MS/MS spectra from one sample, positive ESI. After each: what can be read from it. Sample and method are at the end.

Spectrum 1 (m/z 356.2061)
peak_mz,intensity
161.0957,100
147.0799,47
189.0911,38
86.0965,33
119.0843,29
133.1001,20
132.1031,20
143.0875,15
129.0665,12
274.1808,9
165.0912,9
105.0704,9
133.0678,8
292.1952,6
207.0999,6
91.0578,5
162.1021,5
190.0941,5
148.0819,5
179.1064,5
C18H30NO6+; most likely C18H29NO6 as [M+H]+. No structure assigned. Class: Carboxylic acids and derivatives. Confidence 0.82. tR 249 s.
Peak formulas, by exact mass: 86.0965 C5H12N+ | 105.0704 C8H9+ | 133.1001 C10H13+ | 147.0799 C10H11O+ | 161.0957 C11H13O+ (C7H17NO5 lost) | 165.0912 C10H13O2+ (C8H17NO4 lost) | 179.1064 C11H15O2+ (C7H15NO4 lost) | 189.0911 C12H13O2+ (C6H17NO4 lost) | 274.1808 C17H24NO2+ (CH6O4 lost)

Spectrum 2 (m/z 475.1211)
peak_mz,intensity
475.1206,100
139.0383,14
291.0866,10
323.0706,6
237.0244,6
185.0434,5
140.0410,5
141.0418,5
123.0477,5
[M+Na]+ of C21H24O11; a weak lead is Catechin 7-O-glucopyranoside, OCC1OC(Oc2cc(O)c3c(c2)OC(c2ccc(O)c(O)c2)C(O)C3)C(O)C(O)C1O or something close to it. A better scan would help confirm this. Confidence 0.51. tR 54 s.
Peak formulas, by exact mass: 139.0383 C7H7O3+ | 185.0434 C8H9O5+ | 237.0244 C7H9O9+ | 291.0866 C15H15O6+ (C6H9NaO5 lost) | 475.1206 C21H24NaO11+ (precursor)
Chance of each structure for C21H24O11 [M+Na]+: 0.25 Catechin 7-O-glucopyranoside, OCC1OC(Oc2cc(O)c3c(c2)OC(c2ccc(O)c(O)c2)C(O)C3)C(O)C(O)C1O | 0.11 Catechin-5-O-glucoside, OCC1OC(Oc2cc(O)cc3c2CC(O)C(c2ccc(O)c(O)c2)O3)C(O)C(O)C1O | 0.06 Catechin 3-O-glucose, OCC1OC(OC2Cc3c(O)cc(O)cc3OC2c2ccc(O)c(O)c2)C(O)C(O)C1O | 0.58 other

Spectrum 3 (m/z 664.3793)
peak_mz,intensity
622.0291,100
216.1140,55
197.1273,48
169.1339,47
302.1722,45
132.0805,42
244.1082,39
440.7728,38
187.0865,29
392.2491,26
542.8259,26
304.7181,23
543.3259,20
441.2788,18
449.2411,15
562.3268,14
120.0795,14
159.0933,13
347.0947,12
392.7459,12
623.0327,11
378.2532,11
Small ions: 169.1339 C9H17N2O+, 132.0805 C9H10N+. tR 287 s.

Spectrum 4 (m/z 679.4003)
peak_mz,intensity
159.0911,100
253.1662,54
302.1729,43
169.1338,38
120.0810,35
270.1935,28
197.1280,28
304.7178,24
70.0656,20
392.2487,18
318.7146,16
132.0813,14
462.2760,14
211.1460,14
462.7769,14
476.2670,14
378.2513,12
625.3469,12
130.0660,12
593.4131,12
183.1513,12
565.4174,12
Small ions: 169.1338 C9H17N2O+, 159.0911 C10H11N2+, 132.0813 C9H10N+, 120.0810 C8H10N+, 70.0656 C4H8N+. tR 308 s.

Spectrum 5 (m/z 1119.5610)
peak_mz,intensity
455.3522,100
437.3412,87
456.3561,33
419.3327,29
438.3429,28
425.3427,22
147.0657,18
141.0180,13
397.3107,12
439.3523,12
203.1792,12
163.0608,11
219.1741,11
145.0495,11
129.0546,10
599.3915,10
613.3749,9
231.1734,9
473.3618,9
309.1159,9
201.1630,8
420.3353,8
C54H87O24+; most likely C54H86O24 as [M+H]+. No structure assigned. Class: Prenol lipids. Confidence 0.91. tR 294 s.
Peak formulas, by exact mass: 129.0546 C6H9O3+ | 141.0180 C6H5O4+ | 145.0495 C6H9O4+ | 147.0657 C6H11O4+ | 163.0608 C6H11O5+ | 201.1630 C15H21+ | 203.1792 C15H23+ | 219.1741 C15H23O+ | 231.1734 C16H23O+ | 309.1159 C12H21O9+ | 397.3107 C27H41O2+ | 419.3327 C30H43O+ | 425.3427 C29H45O2+ | 437.3412 C30H45O2+ | 455.3522 C30H47O3+ | 473.3618 C30H49O4+
Chance of each structure for C54H86O24 [M+H]+: 0.18 CC1OC(OC2C(OC3C(OC4CCC5(C)C(CCC6(C)C5CC=C5C7CC(C)(COC8OC(CO)C(O)C(O)C8O)CC(=O)C7(C)CCC56C)C4(C)CO)OC(C(=O)O)C(O)C3O)OC(CO)C(O)C2O)C(O)C(O)C1O | 0.82 other

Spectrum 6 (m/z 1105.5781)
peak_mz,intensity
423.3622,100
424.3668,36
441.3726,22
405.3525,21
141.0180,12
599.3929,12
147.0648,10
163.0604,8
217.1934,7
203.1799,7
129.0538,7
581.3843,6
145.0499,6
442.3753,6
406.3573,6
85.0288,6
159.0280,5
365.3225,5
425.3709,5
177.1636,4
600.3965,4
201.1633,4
[M+H]+ of C54H88O23; a weak lead is CC1OC(OC2C(OC3C(OC4C(OC5CCC6(C)C(CCC7(C)C6CC=C6C8CC(C)(C)CC(O)C8(C)CCC67C)C5(C)CO)OC(C(=O)O)C(O)C4O)OC(CO)C(O)C3O)OC(CO)C(O)C2O)C(O)C(O)C1O or something close to it. Class: Prenol lipids. Confidence 0.53. tR 287 s.
Peak formulas, by exact mass: 85.0288 C4H5O2+ | 129.0538 C6H9O3+ | 141.0180 C6H5O4+ | 145.0499 C6H9O4+ | 147.0648 C6H11O4+ | 159.0280 C6H7O5+ | 163.0604 C6H11O5+ | 177.1636 C13H21+ | 201.1633 C15H21+ | 203.1799 C15H23+ | 405.3525 C30H45+ | 423.3622 C30H47O+ | 441.3726 C30H49O2+
Chance of each structure for C54H88O23 [M+H]+: 0.09 Primulic acid, CC1OC(OC2C(OC3CCC4(C)C(CCC5(C)C4CC=C4C6CC(C)(C)CCC6(CO)C(O)CC45C)C3(C)C)OC(C(=O)O)C(OC3OC(COC4OC(CO)C(O)C(O)C4O)C(O)C(O)C3O)C2O)C(O)C(O)C1O | 0.07 CC1OC(OC2C(OC3OC(CO)C(O)C(O)C3OC3OC(CO)C(O)C(O)C3O)OC(C(=O)OC3CCC4(C)C(CCC5(C)C4CC=C4C6CC(C)(C)CCC6(CO)C(O)CC45C)C3(C)C)C(O)C2O)C(O)C(O)C1O | 0.05 CC1OC(OC2C(OC3C(OC4C(OC5CCC6(C)C(CCC7(C)C6CC=C6C8CC(C)(C)CC(O)C8(C)CCC67C)C5(C)CO)OC(C(=O)O)C(O)C4O)OC(CO)C(O)C3O)OC(CO)C(O)C2O)C(O)C(O)C1O | 0.05 Comploside II, CC1OC(OC2C(OC3C(OC4CCC5(C)C(CCC6(C)C5CC=C5C7CC(C)(C)CC(OC8OC(CO)C(O)C(O)C8O)C7(C)CCC56C)C4(C)CO)OC(C(=O)O)C(O)C3O)OC(CO)C(O)C2O)C(O)C(O)C1O | 0.74 other

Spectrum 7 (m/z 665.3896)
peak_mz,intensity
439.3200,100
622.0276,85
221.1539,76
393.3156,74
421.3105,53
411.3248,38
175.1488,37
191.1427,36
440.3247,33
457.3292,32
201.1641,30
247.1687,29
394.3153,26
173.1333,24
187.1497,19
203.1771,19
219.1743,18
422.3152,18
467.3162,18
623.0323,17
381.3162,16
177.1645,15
C36H57O11+; most likely C36H56O11 as [M+H]+. No structure assigned. Confidence 0.76. tR 255 s.
Peak formulas, by exact mass: 173.1333 C13H17+ | 175.1488 C13H19+ | 177.1645 C13H21+ | 191.1427 C13H19O+ | 201.1641 C15H21+ | 219.1743 C15H23O+ | 221.1539 C14H21O2+ | 247.1687 C16H23O2+ | 381.3162 C27H41O+ | 393.3156 C28H41O+ | 411.3248 C28H43O2+ | 421.3105 C29H41O2+ | 439.3200 C29H43O3+ | 457.3292 C29H45O4+ | 467.3162 C30H43O4+ (C6H14O7 lost)
Chance of each structure for C36H56O11 [M+H]+: 0.12 Medicagenic acid 3-O-beta-D-glucoside, CC1(C)CCC2(C(=O)O)CCC3(C)C(=CCC4C5(C)CC(O)C(OC6OC(CO)C(O)C(O)C6O)C(C)(C(=O)O)C5CCC43C)C2C1 | 0.88 other

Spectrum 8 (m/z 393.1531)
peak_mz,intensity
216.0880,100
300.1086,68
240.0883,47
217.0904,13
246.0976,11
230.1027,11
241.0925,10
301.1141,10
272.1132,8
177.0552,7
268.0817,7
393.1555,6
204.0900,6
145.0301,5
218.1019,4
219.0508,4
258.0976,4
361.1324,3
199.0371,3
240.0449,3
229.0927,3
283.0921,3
[M+H]+ of C16H20N6O6; best candidate, uncertain: COC(=O)NC(C(=O)OC)C(O)Cc1c(C)nc2n(C)c3nc[nH]c3c(=O)n12. Class: Carboxylic acids and derivatives. Confidence 0.65. tR 196 s.
Peak formulas, by exact mass: 177.0552 C10H9O3+ | 216.0880 C10H10N5O+ (C6H11NO5 lost) | 218.1019 C9H16NO5+ (C7H5N5O lost) | 240.0883 C12H10N5O+ (C4H11NO5 lost) | 300.1086 C14H14N5O3+ (C2H7NO3 lost) | 393.1555 C16H21N6O6+ (precursor)
Chance of each structure for C16H20N6O6 [M+H]+: 0.65 COC(=O)NC(C(=O)OC)C(O)Cc1c(C)nc2n(C)c3nc[nH]c3c(=O)n12 | 0.03 COC(=O)NC(CC(O)c1c(C)nc2n(C)c3nc[nH]c3c(=O)n12)C(=O)OC (in silico) | 0.32 other

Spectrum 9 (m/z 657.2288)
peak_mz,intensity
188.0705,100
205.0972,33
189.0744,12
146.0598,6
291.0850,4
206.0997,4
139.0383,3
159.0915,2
Tentative formulas, best first: C32H37N2O13+ 0.09. tR 58 s.

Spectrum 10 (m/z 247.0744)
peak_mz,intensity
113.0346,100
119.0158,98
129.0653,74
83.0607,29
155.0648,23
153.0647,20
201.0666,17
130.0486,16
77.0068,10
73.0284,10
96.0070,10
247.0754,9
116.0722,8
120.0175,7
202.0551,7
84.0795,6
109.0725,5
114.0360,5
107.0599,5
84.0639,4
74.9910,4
C9H15N2O4S+; most likely C9H14N2O4S as [M+H]+. No structure assigned. Confidence 0.78. tR 22 s.
Peak formulas, by exact mass: 73.0284 C3H5O2+ (C6H10N2O2S lost) | 83.0607 C4H7N2+ (C5H8O4S lost) | 96.0070 C4H2NO2+ (C5H13NO2S lost) | 107.0599 C6H7N2+ (C3H8O4S lost) | 113.0346 C4H5N2O2+ (C5H10O2S lost) | 119.0158 C4H7O2S+ (C5H8N2O2 lost) | 129.0653 C5H9N2O2+ (C4H6O2S lost) | 247.0754 C9H15N2O4S+ (precursor)

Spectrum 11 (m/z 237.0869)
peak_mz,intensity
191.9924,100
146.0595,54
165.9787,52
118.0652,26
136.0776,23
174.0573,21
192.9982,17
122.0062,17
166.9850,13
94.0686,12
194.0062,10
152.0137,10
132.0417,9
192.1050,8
Best ion formula, uncertain: C11H13N2O4+. Much of the strong signal is not assigned to this ion. tR 36 s.

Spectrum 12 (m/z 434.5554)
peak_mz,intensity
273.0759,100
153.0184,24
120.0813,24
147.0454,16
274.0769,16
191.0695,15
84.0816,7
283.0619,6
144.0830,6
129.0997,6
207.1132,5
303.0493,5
Small ions: 120.0813 C8H10N+, 84.0816 C5H10N+. tR 240 s.

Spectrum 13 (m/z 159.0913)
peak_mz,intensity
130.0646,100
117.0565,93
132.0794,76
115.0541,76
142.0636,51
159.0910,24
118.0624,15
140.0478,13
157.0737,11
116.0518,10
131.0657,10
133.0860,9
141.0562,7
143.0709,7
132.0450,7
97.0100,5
Losses from the precursor: NH3 to 142.0636, HCN to 132.0794. Small ions: 143.0709 C7H11O3+, 130.0646 C9H8N+, 115.0541 C9H7+. tR 58 s.

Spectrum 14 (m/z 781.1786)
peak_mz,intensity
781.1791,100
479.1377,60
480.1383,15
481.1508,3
[M+Na]+ of C32H38O21; a weak lead is O=c1c(OC2OC(CO)C(O)C(OC3OC(CO)C(O)C(O)C3O)C2OC2OCC(O)C(O)C2O)c(-c2ccc(O)c(O)c2)oc2cc(O)cc(O)c12 or something close to it. Class: Flavonoids. Confidence 0.51. tR 209 s.
Chance of each structure for C32H38O21 [M+Na]+: 0.25 O=c1c(OC2OC(CO)C(O)C(O)C2OC2OCC(O)C(OC3OC(CO)C(O)C(O)C3O)C2O)c(-c2ccc(O)c(O)c2)oc2cc(O)cc(O)c12 | 0.08 O=c1c(OC2OC(CO)C(O)C(OC3OC(CO)C(O)C(O)C3O)C2OC2OCC(O)C(O)C2O)c(-c2ccc(O)c(O)c2)oc2cc(O)cc(O)c12 | 0.67 other

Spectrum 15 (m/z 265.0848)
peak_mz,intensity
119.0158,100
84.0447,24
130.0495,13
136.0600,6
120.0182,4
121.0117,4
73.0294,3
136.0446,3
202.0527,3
Likely Glutamyl-S-methylcysteine, CSCC(NC(=O)CCC(N)C(=O)O)C(=O)O (C9H16N2O5S, [M+H]+). Class: Carboxylic acids and derivatives. Confidence 0.71. tR 21 s.
Peak formulas, by exact mass: 84.0447 C4H6NO+ (C5H11NO4S lost) | 119.0158 C4H7O2S+ from *C(CSC)C(=O)O | 130.0495 C5H8NO3+ from *C(=O)CCC(N)C(=O)O | 136.0600 C4H10NO4+ (C5H7NOS lost)
Chance of each structure for C9H16N2O5S [M+H]+: 0.71 Glutamyl-S-methylcysteine, CSCC(NC(=O)CCC(N)C(=O)O)C(=O)O | 0.29 other

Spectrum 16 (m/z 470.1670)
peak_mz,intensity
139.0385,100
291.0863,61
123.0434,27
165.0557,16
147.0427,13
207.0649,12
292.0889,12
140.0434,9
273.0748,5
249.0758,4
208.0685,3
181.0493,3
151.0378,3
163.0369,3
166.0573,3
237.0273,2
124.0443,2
[M+NH4]+ of C21H24O11; a weak lead is Catechin 7-O-glucopyranoside, OCC1OC(Oc2cc(O)c3c(c2)OC(c2ccc(O)c(O)c2)C(O)C3)C(O)C(O)C1O or something close to it. Confidence 0.53. tR 54 s.
Peak formulas, by exact mass: 123.0434 C7H7O2+ | 139.0385 C7H7O3+ | 207.0649 C11H11O4+ | 273.0748 C15H13O5+ (C6H15NO6 lost) | 291.0863 C15H15O6+ (C6H13NO5 lost)
Chance of each structure for C21H24O11 [M+NH4]+: 0.22 Catechin 7-O-glucopyranoside, OCC1OC(Oc2cc(O)c3c(c2)OC(c2ccc(O)c(O)c2)C(O)C3)C(O)C(O)C1O | 0.11 Catechin 3-O-glucose, OCC1OC(OC2Cc3c(O)cc(O)cc3OC2c2ccc(O)c(O)c2)C(O)C(O)C1O | 0.10 Catechin-5-O-glucoside, OCC1OC(Oc2cc(O)cc3c2CC(O)C(c2ccc(O)c(O)c2)O3)C(O)C(O)C1O | 0.04 Catechin 3'-glucoside, OCC1OC(Oc2cc(C3Oc4cc(O)cc(O)c4CC3O)ccc2O)C(O)C(O)C1O | 0.04 Catechin 4'-O-glucopyranoside, OCC1OC(Oc2ccc(C3Oc4cc(O)cc(O)c4CC3O)cc2O)C(O)C(O)C1O | 0.49 other

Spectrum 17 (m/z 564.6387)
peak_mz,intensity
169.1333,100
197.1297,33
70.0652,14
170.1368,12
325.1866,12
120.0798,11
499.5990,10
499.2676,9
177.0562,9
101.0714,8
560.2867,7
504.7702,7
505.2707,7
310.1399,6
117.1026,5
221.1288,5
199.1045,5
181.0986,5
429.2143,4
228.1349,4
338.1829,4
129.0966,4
Small ions: 120.0798 C8H10N+, 117.1026 C5H13N2O+, 101.0714 C4H9N2O+, 70.0652 C4H8N+. tR 241 s.

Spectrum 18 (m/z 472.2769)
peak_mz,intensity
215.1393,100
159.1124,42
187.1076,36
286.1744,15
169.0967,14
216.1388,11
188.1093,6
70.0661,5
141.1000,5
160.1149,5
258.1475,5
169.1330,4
C21H38N5O7+; most likely C21H37N5O7 as [M+H]+. No structure assigned. Class: Polypeptides. A better scan would help confirm this. Confidence 0.89. tR 173 s.
Peak formulas, by exact mass: 159.1124 C7H15N2O2+ | 169.0967 C8H13N2O2+ | 187.1076 C8H15N2O3+ | 215.1393 C10H19N2O3+ | 216.1388 C14H18NO+ | 258.1475 C16H20NO2+ | 286.1744 C13H24N3O4+ (C8H14N2O3 lost)

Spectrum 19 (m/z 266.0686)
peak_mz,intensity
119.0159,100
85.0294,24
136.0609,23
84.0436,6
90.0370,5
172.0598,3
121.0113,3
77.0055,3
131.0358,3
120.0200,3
Small ions: 84.0436 C4H6NO+. Tentative formulas, best first: C9H16NO6S+ 0.19. tR 39 s.

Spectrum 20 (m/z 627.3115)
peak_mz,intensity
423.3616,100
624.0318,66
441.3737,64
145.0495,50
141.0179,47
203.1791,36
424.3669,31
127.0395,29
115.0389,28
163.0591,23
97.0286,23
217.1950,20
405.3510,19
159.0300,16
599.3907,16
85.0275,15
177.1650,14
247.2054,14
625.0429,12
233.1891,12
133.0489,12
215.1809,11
Small ions: 127.0395 C6H7O3+, 115.0389 C5H7O3+, 97.0286 C5H5O2+, 85.0275 C4H5O2+. tR 280 s.

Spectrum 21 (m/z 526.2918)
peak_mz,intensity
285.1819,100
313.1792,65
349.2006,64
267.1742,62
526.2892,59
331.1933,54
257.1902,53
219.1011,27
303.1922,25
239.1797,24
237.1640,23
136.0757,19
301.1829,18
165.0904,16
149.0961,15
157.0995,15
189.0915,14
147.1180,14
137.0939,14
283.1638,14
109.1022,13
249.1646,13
Small ions: 149.0961 C10H13O+, 136.0757 C8H10NO+. Tentative formulas, best first: C29H40N3O6+ 0.14. tR 224 s.

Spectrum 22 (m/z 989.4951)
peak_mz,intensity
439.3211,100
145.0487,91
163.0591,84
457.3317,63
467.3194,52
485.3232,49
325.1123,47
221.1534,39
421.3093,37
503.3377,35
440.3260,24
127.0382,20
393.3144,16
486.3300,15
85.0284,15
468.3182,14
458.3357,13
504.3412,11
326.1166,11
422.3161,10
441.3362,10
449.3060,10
[M+H]+ of C48H76O21; a weak lead is CC1(C)CCC2(C(=O)OC3OC(CO)C(O)C(O)C3O)CCC3(C)C(=CCC4C5(C)CC(O)C(OC6OC(COC7OC(CO)C(O)C(O)C7O)C(O)C(O)C6O)C(C)(C(=O)O)C5CCC43C)C2C1 or something close to it. Confidence 0.51. tR 239 s.
Peak formulas, by exact mass: 85.0284 C4H5O2+ | 127.0382 C6H7O3+ | 145.0487 C6H9O4+ | 163.0591 C6H11O5+ | 221.1534 C14H21O2+ | 325.1123 C12H21O10+ | 393.3144 C28H41O+ | 421.3093 C29H41O2+ | 422.3161 C29H42O2+• | 439.3211 C29H43O3+ | 441.3362 C29H45O3+ | 449.3060 C30H41O3+ | 457.3317 C29H45O4+ | 467.3194 C23H47O9+ | 485.3232 C30H45O5+ | 486.3300 C37H42+• | 503.3377 C30H47O6+
Chance of each structure for C48H76O21 [M+H]+: 0.05 CC1(C)CCC2(C(=O)OC3OC(CO)C(O)C(O)C3O)CCC3(C)C(=CCC4C5(C)CC(O)C(OC6OC(COC7OC(CO)C(O)C(O)C7O)C(O)C(O)C6O)C(C)(C(=O)O)C5CCC43C)C2C1 | 0.04 CC1(C)CCC2(C(=O)OC3OC(CO)C(O)C(O)C3O)CCC3(C)C(=CCC4C5(C)CC(O)C(OC6OC(CO)C(OC7OC(CO)C(O)C(O)C7O)C(O)C6O)C(C)(C(=O)O)C5CCC43C)C2C1 | 0.04 Medicagenic acid 3-O-triglucoside, CC1(C)CCC2(C(=O)O)CCC3(C)C(=CCC4C5(C)CC(O)C(OC6OC(CO)C(O)C(OC7OC(COC8OC(CO)C(O)C(O)C8O)C(O)C(O)C7O)C6O)C(C)(C(=O)O)C5CCC43C)C2C1 | 0.87 other

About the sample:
Source given for the study: food metagenome
Mass spectrometer: maXis
Setting: solid material, frozen
Extract: ethanol-water (19:1)
Food category: food_source_plant
Material: Peas_cowpeas_field_peas_or_blackeye_peas_not_dried_cooked_NS_as_to_form_NS_as_to_fat_added_in_cooking
Method: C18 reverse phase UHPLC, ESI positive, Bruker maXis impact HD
Project: GFOP - Food - Beverage - Data set 1
Tags: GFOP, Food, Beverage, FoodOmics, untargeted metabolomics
